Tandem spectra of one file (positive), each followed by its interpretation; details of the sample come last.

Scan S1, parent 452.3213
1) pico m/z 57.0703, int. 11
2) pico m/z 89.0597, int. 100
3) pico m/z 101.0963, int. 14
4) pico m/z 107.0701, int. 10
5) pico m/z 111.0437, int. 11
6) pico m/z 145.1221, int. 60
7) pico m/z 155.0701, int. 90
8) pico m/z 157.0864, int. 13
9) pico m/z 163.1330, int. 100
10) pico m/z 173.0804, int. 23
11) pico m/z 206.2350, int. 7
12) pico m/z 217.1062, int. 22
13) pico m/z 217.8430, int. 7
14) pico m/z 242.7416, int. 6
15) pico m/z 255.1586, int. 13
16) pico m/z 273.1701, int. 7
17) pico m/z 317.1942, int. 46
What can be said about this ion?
[M+NH4]+ of C22H42O8; best candidate, uncertain: Bis[2-(2-butoxyethoxy)ethyl] hexandioate, CCCCOCCOCCOC(=O)CCCCC(=O)OCCOCCOCCCC. tR 442 s.
Assigned peaks: 57.0703: C4H9+; 89.0597: C4H9O2+; 101.0963: C6H13O+; 107.0701: C4H11O3+; 111.0437: C6H7O2+; 145.1221: C8H17O2+; 155.0701: C8H11O3+; 157.0864: C8H13O3+; 163.1330: C8H19O3+; 173.0804: C8H13O4+; 217.1062: C10H17O5+
Structure candidates for C22H42O8 [M+NH4]+, most likely first: Bis[2-(2-butoxyethoxy)ethyl] hexandioate, CCCCOCCOCCOC(=O)CCCCC(=O)OCCOCCOCCCC, p=70%; none of these, p=30%

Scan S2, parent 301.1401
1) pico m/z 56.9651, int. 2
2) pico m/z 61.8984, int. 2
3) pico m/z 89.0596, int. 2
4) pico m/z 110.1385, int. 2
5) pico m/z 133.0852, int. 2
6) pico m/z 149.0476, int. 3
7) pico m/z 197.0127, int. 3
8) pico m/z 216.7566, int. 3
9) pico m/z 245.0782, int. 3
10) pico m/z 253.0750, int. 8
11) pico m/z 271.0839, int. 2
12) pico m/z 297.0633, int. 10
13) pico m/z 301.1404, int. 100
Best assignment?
Mass differences fit C4H8 to 245.0782. No confident formula. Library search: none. tR 460 s.

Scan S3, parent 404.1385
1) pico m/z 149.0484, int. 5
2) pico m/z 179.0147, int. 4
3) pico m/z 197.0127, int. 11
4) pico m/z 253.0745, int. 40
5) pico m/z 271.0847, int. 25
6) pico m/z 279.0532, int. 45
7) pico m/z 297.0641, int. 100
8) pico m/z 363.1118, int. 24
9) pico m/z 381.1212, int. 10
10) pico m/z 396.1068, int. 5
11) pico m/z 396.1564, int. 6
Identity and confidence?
No confident formula. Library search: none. tR 462 s.

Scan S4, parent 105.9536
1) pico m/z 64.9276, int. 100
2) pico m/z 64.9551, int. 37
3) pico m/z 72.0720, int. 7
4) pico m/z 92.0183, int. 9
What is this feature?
Reads as inorganic or metal-containing ion. tR 464 s.

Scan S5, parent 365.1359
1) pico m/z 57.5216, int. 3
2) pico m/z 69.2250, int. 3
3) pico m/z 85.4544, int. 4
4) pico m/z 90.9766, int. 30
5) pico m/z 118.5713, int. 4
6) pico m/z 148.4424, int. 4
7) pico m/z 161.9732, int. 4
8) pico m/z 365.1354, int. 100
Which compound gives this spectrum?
Composition C20H22NaO5+; not identified further. This ion alone may not settle the call. tR 474 s.

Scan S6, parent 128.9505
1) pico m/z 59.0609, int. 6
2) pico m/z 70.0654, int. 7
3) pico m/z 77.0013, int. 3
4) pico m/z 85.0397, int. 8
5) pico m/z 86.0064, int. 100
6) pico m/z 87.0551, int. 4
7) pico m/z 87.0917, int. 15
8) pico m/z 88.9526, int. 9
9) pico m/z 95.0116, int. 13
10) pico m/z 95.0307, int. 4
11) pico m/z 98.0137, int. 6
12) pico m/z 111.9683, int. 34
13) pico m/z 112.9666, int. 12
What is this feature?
No confident formula. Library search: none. tR 491 s.

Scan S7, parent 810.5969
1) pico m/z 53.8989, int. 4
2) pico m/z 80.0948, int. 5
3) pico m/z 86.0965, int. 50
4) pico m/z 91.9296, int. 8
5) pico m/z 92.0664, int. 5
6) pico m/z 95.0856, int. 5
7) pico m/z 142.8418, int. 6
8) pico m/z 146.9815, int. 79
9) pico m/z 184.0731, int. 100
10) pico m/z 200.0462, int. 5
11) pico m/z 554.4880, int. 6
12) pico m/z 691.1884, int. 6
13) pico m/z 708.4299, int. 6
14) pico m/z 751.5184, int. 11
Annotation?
Likely formula C46H84NO8P ([M+H]+, ion C46H85NO8P+). This scan alone may not settle the call. tR 542 s.
Assigned peaks: 86.0965: C5H12N+; 95.0856: C7H11+; 184.0731: C5H15NO4P+; 200.0462: C8H11NO3P+

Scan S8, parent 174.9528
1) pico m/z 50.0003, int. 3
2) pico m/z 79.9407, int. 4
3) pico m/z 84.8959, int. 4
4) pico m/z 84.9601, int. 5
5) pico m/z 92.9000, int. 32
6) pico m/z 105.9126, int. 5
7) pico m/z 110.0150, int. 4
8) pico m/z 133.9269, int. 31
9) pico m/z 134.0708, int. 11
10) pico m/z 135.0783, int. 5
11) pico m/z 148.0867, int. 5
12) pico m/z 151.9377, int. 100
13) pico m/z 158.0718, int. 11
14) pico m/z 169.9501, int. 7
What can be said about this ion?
Reads as inorganic or metal-containing ion. tR 544 s.

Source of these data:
Instrument: Q Exactive
Run details: method: Kinetex 2.6 um C18; run type: blank
Project: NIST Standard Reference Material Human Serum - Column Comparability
